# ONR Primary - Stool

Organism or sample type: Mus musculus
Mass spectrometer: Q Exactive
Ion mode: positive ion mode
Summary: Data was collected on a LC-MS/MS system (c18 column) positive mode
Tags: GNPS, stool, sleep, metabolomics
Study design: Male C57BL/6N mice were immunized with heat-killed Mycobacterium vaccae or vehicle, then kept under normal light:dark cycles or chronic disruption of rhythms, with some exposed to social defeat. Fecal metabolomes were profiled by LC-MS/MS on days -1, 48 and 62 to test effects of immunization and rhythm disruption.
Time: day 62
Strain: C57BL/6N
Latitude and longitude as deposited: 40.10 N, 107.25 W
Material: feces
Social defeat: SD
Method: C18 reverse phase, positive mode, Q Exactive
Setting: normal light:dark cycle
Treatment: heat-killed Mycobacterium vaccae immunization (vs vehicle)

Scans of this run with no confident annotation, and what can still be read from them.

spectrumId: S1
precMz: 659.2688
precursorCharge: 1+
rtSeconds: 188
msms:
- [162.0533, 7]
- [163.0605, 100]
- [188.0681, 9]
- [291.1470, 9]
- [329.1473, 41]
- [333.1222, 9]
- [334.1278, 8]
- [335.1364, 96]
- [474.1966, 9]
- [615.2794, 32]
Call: Best ion formula, uncertain: C33H40N4NaO9+. Likely class: Tetrapyrroles and derivatives.
Peaks:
615.2794: C32H40N4NaO7+ loss of CO2
291.1470: C17H20N2NaO+
188.0681: C9H11NNaO2+
163.0605: C6H11O5+
162.0533: C7H9NNaO2+

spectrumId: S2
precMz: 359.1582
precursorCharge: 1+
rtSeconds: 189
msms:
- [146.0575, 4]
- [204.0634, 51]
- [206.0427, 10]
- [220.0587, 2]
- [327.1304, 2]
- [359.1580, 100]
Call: Best ion formula, uncertain: C17H24N2NaO5+.
Peaks:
359.1580: C17H24N2NaO5+ (precursor)
327.1304: C16H20N2NaO4+ loss of CH4O
206.0427: C8H9NNaO4+
204.0634: C9H11NNaO3+
146.0575: C7H9NNaO+

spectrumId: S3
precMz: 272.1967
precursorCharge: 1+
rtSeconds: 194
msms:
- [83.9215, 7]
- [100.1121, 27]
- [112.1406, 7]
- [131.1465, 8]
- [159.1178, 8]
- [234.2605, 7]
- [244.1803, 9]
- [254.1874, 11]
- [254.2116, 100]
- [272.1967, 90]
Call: Best ion formula, uncertain: C13H26N3O3+. A better scan would help confirm this.

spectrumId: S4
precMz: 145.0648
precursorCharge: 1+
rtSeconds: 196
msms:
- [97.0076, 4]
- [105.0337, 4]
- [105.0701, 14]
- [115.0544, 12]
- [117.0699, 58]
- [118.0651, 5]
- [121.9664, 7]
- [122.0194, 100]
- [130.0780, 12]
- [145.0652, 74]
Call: Ion formula C10H9O+; adduct and structure open.

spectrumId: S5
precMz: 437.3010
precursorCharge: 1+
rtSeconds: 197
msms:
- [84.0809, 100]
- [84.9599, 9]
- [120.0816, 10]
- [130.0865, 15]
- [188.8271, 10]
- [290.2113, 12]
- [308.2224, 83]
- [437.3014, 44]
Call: Tentative formulas, best first: C24H41N2O5+, score 0.85. Top candidate: [M+H]+ of C24H40N2O5. Under C24H41N2O5+: fragment formulas: 308.2224 C18H30NO3+, 290.2113 C18H28NO2+, 130.0865 C6H12NO2+, 120.0816 C8H10N+, 84.0809 C5H10N+.

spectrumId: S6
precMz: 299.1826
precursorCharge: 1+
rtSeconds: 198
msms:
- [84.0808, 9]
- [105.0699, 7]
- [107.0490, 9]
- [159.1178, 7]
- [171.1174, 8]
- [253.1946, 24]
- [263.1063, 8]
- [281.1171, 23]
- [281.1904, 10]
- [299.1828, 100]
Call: Low-mass fragments fit 171.1174 C13H15+, 159.1178 C12H15+, 105.0699 C8H9+, 84.0808 C5H10N+. Often a marker: 84.0808 (lysine or pipecolate immonium); isomers are possible.

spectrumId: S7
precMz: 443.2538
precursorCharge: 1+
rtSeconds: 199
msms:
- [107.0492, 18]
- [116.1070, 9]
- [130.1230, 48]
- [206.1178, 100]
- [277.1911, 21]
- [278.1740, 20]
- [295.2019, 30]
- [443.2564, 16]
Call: C25H35N2O5+; most likely C25H34N2O5 as [M+H]+. No structure assigned.
Peaks:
443.2564: C25H35N2O5+ (precursor)
295.2019: C16H27N2O3+
278.1740: C16H24NO3+
277.1911: C16H25N2O2+
206.1178: C12H16NO2+
130.1230: C7H16NO+
116.1070: C6H14NO+
107.0492: C7H7O+
Candidates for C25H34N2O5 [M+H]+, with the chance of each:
O=C(CCc1ccc(O)cc1)NCCCN(CCCCO)C(=O)CCc1ccc(O)cc1 (in silico), p=18%
something else, p=82%

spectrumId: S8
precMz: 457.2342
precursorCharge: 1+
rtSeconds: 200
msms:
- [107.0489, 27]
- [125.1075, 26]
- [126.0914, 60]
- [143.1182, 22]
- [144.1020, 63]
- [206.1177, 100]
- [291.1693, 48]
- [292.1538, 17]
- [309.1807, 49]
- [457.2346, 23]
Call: Best ion formula, uncertain: C25H33N2O6+.
Peaks:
457.2346: C25H33N2O6+ (precursor)
309.1807: C16H25N2O4+
292.1538: C16H22NO4+
291.1693: C16H23N2O3+
206.1177: C12H16NO2+
144.1020: C7H14NO2+
143.1182: C7H15N2O+
126.0914: C7H12NO+
125.1075: C7H13N2+
107.0489: C7H7O+
Candidates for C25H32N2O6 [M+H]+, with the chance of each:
O=C(O)CCCN(CCCNC(=O)CCc1ccc(O)cc1)C(=O)CCc1ccc(O)cc1 (in silico), p=12%
something else, p=88%

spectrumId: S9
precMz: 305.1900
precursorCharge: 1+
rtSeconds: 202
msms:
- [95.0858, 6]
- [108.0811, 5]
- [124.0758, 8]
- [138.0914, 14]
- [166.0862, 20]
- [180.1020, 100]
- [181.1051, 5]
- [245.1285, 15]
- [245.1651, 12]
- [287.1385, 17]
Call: Low-mass fragments fit 95.0858 C7H11+.

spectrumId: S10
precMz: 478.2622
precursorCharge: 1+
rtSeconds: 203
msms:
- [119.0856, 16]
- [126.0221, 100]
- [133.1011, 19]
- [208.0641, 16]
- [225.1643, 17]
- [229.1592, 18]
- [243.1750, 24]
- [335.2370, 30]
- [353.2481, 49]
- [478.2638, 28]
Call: C26H40NO5S+; most likely C26H43NO7S as [M+H-2H2O]+. No structure assigned.
Peaks:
478.2638: C26H40NO5S+ (precursor)
353.2481: C24H33O2+
335.2370: C24H31O+
243.1750: C17H23O+
229.1592: C16H21O+
225.1643: C17H21+
208.0641: C7H14NO4S+
133.1011: C10H13+
126.0221: C2H8NO3S+
119.0856: C9H11+
Candidates, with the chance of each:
CC(CCC(=O)NCCS(=O)(=O)O)C1CCC2C3C=CC4CC(=O)CCC4(C)C3CC(O)C12C as [M+H-H2O]+ (in silico), p=7%
CC(CCC(=O)NCCS(=O)(=O)O)C1CCC2=C3CCC4CC(=O)CCC4(C)C3C=CC21C as [M+H]+ (in silico), p=4%
something else, p=89%

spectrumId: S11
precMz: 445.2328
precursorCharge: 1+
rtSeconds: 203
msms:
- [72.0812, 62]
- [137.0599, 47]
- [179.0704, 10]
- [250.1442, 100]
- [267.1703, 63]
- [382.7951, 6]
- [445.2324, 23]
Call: Tentatively JBIR-94, COc1cc(CCC(=O)NCCCCNC(=O)CCc2ccc(O)c(OC)c2)ccc1O (C24H32N2O6, [M+H]+). Likely class: Phenols.
Peaks:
445.2324: C24H33N2O6+ (precursor)
267.1703: C14H23N2O3+
250.1442: C14H20NO3+
179.0704: C10H11O3+
137.0599: C8H9O2+
72.0812: C4H10N+
Candidates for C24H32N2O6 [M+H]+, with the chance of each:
JBIR-94, COc1cc(CCC(=O)NCCCCNC(=O)CCc2ccc(O)c(OC)c2)ccc1O, p=70%
something else, p=30%

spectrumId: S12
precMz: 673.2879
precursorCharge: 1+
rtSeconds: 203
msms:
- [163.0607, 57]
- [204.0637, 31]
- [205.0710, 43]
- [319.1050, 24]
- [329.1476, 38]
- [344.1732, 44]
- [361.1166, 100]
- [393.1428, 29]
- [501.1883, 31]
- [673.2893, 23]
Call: C34H42N4NaO9+; most likely C34H42N4O9 as [M+Na]+. No structure assigned. Another ion of the same compound would help confirm this.
Peaks:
673.2893: C34H42N4NaO9+ (precursor)
361.1166: C19H18N2NaO4+
344.1732: C20H23N3NaO+
205.0710: C8H13O6+
204.0637: C9H11NNaO3+

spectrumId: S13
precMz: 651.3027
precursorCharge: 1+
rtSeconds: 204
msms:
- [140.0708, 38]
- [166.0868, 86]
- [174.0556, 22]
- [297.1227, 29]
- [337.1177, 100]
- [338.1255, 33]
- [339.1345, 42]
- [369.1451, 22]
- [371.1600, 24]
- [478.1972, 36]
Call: C34H43N4O9+; most likely C34H42N4O9 as [M+H]+. No structure assigned.
Peaks:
478.1972: C26H28N3O6+
371.1600: C20H23N2O5+
369.1451: C20H21N2O5+
339.1345: C19H19N2O4+
338.1255: C16H20NO7+
337.1177: C19H17N2O4+
297.1227: C17H17N2O3+
174.0556: C10H8NO2+
166.0868: C9H12NO2+
140.0708: C7H10NO2+

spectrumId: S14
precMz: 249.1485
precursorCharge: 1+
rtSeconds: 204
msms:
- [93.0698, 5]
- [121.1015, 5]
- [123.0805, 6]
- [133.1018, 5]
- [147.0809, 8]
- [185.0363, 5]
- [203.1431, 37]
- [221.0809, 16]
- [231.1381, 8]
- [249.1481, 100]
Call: C15H21O3+; most likely C15H20O3 as [M+H]+. No structure assigned. Likely class: Prenol lipids.
Peaks:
249.1481: C15H21O3+ (precursor)
231.1381: C15H19O2+ loss of H2O
203.1431: C14H19O+ loss of CH2O2
147.0809: C10H11O+
133.1018: C10H13+
123.0805: C8H11O+
121.1015: C9H13+
93.0698: C7H9+
Candidates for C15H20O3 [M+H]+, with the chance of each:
Terrecyclic Acid, C=C1C(=O)CC2C3CCC(C(=O)O)C12CC3(C)C, p=6%
Quadrone, CC1(C)CC23C4COC(=O)C2CCC1C3CC4=O, p=6%
CC1=CC(=O)C2C3C1C2(C)CCCC3(C)C(=O)O (in silico), p=3%
something else, p=85%

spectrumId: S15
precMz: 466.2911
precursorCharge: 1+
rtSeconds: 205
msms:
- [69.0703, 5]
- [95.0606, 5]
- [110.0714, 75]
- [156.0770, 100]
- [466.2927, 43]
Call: Best ion formula, uncertain: C24H40N3O6+.
Peaks:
466.2927: C24H40N3O6+ (precursor)
156.0770: C6H10N3O2+
110.0714: C5H8N3+
95.0606: C5H7N2+
69.0703: C5H9+

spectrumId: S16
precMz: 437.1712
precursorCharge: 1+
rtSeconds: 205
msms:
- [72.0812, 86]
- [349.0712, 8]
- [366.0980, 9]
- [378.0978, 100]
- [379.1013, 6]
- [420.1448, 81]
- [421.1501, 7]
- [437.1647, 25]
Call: Best ion formula, uncertain: C24H25N2O6+.
Peaks:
420.1448: C24H22NO6+ loss of NH3
378.0978: C21H16NO6+ loss of C3H9N
366.0980: C20H16NO6+ loss of C4H9N
349.0712: C20H13O6+ loss of C4H12N2
72.0812: C4H10N+

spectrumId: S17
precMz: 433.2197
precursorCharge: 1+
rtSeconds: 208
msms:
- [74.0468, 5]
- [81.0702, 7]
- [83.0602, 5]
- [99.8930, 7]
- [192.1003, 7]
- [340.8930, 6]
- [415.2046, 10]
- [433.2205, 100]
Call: C22H34NaO7+; most likely C22H34O7 as [M+Na]+. No structure assigned.

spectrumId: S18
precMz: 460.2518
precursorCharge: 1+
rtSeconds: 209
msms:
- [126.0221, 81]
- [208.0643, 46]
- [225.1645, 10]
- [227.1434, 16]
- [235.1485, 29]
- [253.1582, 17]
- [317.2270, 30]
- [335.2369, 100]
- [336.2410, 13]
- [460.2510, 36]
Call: Best ion formula, uncertain: C26H38NO4S+.
Peaks:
460.2510: C26H38NO4S+ (precursor)
335.2369: C24H31O+
317.2270: C24H29+
253.1582: C18H21O+
235.1485: C18H19+
227.1434: C16H19O+
225.1645: C17H21+
208.0643: C7H14NO4S+
126.0221: C2H8NO3S+
Candidates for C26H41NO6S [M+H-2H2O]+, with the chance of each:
CC(CCC(=O)NCCS(=O)(=O)O)C1CCC2C3C(=O)CC4CC(O)CCC4(C)C3C=CC12C (in silico), p=12%
something else, p=88%

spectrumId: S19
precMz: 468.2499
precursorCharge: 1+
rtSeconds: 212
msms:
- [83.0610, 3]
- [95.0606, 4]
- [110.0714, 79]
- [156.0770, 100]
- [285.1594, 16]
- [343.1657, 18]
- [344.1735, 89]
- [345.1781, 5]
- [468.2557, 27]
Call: Low-mass fragments fit 156.0770 C6H10N3O2+, 110.0714 C5H8N3+. Often a marker: 110.0714 (histidine immonium); isomers are possible. Tentative formulas, best first: C26H34N3O5+, score 0.38.

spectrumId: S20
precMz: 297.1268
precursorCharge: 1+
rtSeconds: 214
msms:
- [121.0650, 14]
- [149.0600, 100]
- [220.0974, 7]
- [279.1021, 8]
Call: Best ion formula, uncertain: C14H21N2O3S+.
Peaks:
220.0974: C12H14NO3+ loss of C2H7NS
149.0600: C9H9O2+
121.0650: C8H9O+

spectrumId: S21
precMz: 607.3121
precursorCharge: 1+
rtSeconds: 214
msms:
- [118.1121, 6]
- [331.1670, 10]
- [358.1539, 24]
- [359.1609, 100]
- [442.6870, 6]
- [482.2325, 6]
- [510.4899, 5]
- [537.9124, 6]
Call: C33H43N4O7+; most likely C33H42N4O7 as [M+H]+. No structure assigned.
Peaks:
482.2325: C31H32NO4+
359.1609: C19H23N2O5+
358.1539: C22H20N3O2+
331.1670: C18H23N2O4+

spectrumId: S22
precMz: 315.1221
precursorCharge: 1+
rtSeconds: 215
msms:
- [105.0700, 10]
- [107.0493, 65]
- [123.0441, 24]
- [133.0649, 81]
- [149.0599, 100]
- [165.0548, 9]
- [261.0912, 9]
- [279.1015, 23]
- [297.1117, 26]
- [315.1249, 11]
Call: [M+H]+ of C18H18O5; a weak lead is 6-Hydroxyenterolactone, O=C1OCC(Cc2cccc(O)c2)C1Cc1cc(O)ccc1O or something close to it.
Peaks:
315.1249: C18H19O5+ (precursor)
297.1117: C18H17O4+ loss of H2O
279.1015: C18H15O3+ loss of 2 H2O
261.0912: C18H13O2+ loss of 3 H2O
165.0548: C9H9O3+
149.0599: C9H9O2+
133.0649: C9H9O+
123.0441: C7H7O2+
107.0493: C7H7O+
105.0700: C8H9+
Candidates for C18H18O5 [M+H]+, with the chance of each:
5-Hydroxyenterolactone, O=C1OCC(Cc2cccc(O)c2)C1Cc1cc(O)cc(O)c1, p=26%
4'-Hydroxyenterolactone, O=C1OCC(Cc2ccc(O)c(O)c2)C1Cc1cccc(O)c1, p=10%
4-Hydroxyenterolactone, O=C1OCC(Cc2cccc(O)c2)C1Cc1ccc(O)c(O)c1, p=8%
6'-Hydroxyenterolactone, O=C1OCC(Cc2cc(O)ccc2O)C1Cc1cccc(O)c1, p=4%
6-Hydroxyenterolactone, O=C1OCC(Cc2cccc(O)c2)C1Cc1cc(O)ccc1O, p=4%
something else, p=48%

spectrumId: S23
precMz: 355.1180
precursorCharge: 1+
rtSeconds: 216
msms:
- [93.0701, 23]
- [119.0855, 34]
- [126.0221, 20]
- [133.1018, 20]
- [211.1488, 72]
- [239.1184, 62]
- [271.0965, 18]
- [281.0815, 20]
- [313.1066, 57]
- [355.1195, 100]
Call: Ion formula C20H19O6+; adduct and structure open. A better scan would help confirm this.
Peaks:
355.1195: C20H19O6+ (precursor)
313.1066: C18H17O5+ loss of C2H2O
281.0815: C17H13O4+ loss of C3H6O2
271.0965: C16H15O4+ loss of C4H4O2
133.1018: C10H13+
119.0855: C9H11+
93.0701: C7H9+
Candidates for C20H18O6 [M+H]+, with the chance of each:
Triacetyl resveratrol, CC(=O)Oc1ccc(C=Cc2cc(OC(C)=O)cc(OC(C)=O)c2)cc1, p=9%
COc1cc(C=CC=O)cc(-c2cc(C=CC=O)cc(OC)c2O)c1O, p=6%
COc1cc(-c2oc3c(OC)cc(C=CCO)cc3c2C=O)ccc1O, p=3%
something else, p=82%

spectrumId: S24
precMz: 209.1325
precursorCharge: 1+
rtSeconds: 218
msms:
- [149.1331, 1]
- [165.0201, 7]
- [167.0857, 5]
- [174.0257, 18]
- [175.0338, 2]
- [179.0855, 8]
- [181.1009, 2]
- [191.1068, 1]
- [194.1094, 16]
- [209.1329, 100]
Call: Ion formula C16H17+; adduct and structure open. A better scan would help confirm this.
Peaks:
209.1329: C16H17+ (precursor)
194.1094: C15H14+•
181.1009: C14H13+ loss of C2H4
179.0855: C14H11+ loss of C2H6
167.0857: C13H11+ loss of C3H6

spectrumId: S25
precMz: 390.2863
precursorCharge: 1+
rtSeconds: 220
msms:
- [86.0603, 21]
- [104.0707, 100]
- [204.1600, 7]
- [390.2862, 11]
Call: Tentative formulas, best first: C20H40NO6+, score 0.78. Top candidate: [M+H]+ of C20H39NO6. Under C20H40NO6+: fragments: 204.1600 C10H22NO3+, 104.0707 C4H10NO2+, 86.0603 C4H8NO+.

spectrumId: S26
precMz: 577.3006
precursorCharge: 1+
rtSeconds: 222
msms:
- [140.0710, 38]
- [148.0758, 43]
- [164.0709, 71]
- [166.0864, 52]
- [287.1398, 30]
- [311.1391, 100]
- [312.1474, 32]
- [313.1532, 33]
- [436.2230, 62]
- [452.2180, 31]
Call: Best ion formula, uncertain: C32H41N4O6+.
Peaks:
452.2180: C25H30N3O5+
436.2230: C25H30N3O4+
313.1532: C15H23NO6+•
312.1474: C18H20N2O3+•
311.1391: C18H19N2O3+
287.1398: C16H19N2O3+
166.0864: C9H12NO2+
164.0709: C9H10NO2+
148.0758: C9H10NO+
140.0710: C7H10NO2+

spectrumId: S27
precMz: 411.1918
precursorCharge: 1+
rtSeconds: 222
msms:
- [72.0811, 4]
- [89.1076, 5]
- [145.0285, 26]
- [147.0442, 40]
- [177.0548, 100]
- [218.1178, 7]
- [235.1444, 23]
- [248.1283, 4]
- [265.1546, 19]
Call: Likely COc1cc(C=CC(=O)NCCCCNC(=O)C=Cc2ccc(O)cc2)ccc1O (C23H26N2O5, [M+H]+). Likely class: Cinnamic acids and derivatives.
Peaks:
265.1546: C14H21N2O3+
235.1444: C13H19N2O2+ (*NCCCCNC(=O)C=Cc1ccc(O)cc1)
218.1178: C13H16NO2+ (*CCCCNC(=O)C=Cc1ccc(O)cc1)
177.0548: C10H9O3+ feruloyl acylium
147.0442: C9H7O2+ coumaroyl acylium
145.0285: C9H5O2+
89.1076: C4H13N2+
72.0811: C4H10N+
Candidates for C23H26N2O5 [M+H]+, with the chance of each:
COc1cc(C=CC(=O)NCCCCNC(=O)C=Cc2ccc(O)cc2)ccc1O, p=73%
Coumaroyl feruloylputrescine, COc1cc(C=CC(=O)N(CCCCN)C(=O)C=Cc2ccc(O)cc2)ccc1O, p=4%
something else, p=23%

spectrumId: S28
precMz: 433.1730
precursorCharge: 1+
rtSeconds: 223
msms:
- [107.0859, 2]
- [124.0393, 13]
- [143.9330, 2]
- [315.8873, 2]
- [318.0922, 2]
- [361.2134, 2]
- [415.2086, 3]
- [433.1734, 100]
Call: Best ion formula, uncertain: C23H26N2NaO5+. A better scan would help confirm this.
Peaks:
433.1734: C23H26N2NaO5+ (precursor)
124.0393: C6H6NO2+
107.0859: C8H11+

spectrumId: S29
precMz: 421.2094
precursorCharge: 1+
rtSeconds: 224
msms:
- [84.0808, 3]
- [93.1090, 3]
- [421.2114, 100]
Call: Best ion formula, uncertain: C23H30N2NaO4+. A better scan would help confirm this.
Peaks:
421.2114: C23H30N2NaO4+ (precursor)
84.0808: C5H10N+

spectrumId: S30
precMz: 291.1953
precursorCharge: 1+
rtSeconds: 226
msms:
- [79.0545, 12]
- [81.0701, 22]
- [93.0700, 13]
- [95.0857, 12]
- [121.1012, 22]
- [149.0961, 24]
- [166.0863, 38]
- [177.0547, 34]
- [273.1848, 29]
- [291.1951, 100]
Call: Ion formula C18H27O3+; adduct and structure open.
Peaks:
291.1951: C18H27O3+ (precursor)
273.1848: C18H25O2+ loss of H2O
177.0547: C10H9O3+
149.0961: C10H13O+
121.1012: C9H13+
95.0857: C7H11+
93.0700: C7H9+
81.0701: C6H9+
79.0545: C6H7+
Candidates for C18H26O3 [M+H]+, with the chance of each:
12-[(1Z,3Z)-hexa-1,3-dienoxy]dodeca-6,9,11-trienoic acid, CCC=CC=COC=CC=CCC=CCCCCC(=O)O, p=6%
something else, p=94%

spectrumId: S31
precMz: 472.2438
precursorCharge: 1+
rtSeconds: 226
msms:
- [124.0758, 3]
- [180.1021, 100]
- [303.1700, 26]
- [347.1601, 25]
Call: Tentative formulas, best first: C25H34N3O6+, score 0.47.

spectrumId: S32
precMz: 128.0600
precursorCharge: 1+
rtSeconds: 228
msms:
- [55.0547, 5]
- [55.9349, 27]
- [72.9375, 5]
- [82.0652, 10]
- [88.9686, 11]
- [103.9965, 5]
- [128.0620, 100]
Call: Low-mass fragments fit 82.0652 C5H8N+, 55.0547 C4H7+.

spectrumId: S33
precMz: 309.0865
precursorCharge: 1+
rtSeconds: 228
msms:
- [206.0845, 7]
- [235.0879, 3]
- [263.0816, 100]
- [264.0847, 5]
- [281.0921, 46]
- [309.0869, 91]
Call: Likely Flazin, O=C(O)c1cc2c([nH]c3ccccc32)c(-c2ccc(CO)o2)n1 (C17H12N2O4, [M+H]+).
Peaks:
309.0869: C17H13N2O4+ (precursor)
281.0921: C16H13N2O3+ loss of CO
263.0816: C16H11N2O2+ loss of CH2O2
Candidates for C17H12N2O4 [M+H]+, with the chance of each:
Flazin, O=C(O)c1cc2c([nH]c3ccccc32)c(-c2ccc(CO)o2)n1, p=76%
something else, p=24%

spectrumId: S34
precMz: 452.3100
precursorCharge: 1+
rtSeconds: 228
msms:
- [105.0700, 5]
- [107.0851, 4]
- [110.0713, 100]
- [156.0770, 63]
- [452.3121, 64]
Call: Ion formula C24H42N3O5+; adduct and structure open. Likely class: Carboxylic acids and derivatives. A better scan would help confirm this.
Peaks:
452.3121: C24H42N3O5+ (precursor)
156.0770: C6H10N3O2+
110.0713: C5H8N3+
107.0851: C8H11+
105.0700: C8H9+
